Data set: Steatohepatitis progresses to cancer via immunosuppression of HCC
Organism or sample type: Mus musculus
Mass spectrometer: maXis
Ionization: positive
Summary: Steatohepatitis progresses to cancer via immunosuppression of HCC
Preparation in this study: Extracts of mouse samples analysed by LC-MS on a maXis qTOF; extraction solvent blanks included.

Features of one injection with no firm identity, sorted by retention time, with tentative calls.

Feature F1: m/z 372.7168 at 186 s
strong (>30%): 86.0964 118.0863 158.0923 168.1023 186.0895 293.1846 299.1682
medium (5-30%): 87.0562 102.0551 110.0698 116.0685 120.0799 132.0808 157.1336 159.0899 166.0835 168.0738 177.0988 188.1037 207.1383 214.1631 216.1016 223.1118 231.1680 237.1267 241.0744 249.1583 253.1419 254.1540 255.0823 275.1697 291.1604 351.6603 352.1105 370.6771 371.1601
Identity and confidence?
Fragments with one fitting formula: 168.1023 C9H14NO2+, 158.0923 C6H12N3O2+, 157.1336 C8H17N2O+, 132.0808 C9H10N+, 118.0863 C5H12NO2+, 102.0551 C4H8NO2+, 86.0964 C5H12N+. Possible markers: 86.0964 (leucine or isoleucine immonium).

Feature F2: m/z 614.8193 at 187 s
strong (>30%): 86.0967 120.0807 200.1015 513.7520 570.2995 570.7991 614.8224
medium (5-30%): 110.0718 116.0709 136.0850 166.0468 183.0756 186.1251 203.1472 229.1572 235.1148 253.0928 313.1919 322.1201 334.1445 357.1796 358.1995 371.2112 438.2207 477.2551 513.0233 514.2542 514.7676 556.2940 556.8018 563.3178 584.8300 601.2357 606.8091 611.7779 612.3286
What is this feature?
Fragments with one fitting formula: 120.0807 C8H10N+, 116.0709 C5H10NO2+, 86.0967 C5H12N+. Possible markers: 120.0807 (phenylalanine immonium), 86.0967 (leucine or isoleucine immonium).

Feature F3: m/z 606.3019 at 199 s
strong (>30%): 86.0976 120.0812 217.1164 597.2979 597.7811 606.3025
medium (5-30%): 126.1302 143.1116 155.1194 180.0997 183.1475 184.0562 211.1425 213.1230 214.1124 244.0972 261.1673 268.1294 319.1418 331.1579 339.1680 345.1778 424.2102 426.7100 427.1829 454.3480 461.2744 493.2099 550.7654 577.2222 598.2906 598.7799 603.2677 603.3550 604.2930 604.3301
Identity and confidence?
Fragments with one fitting formula: 120.0812 C8H10N+. Possible markers: 120.0812 (phenylalanine immonium).
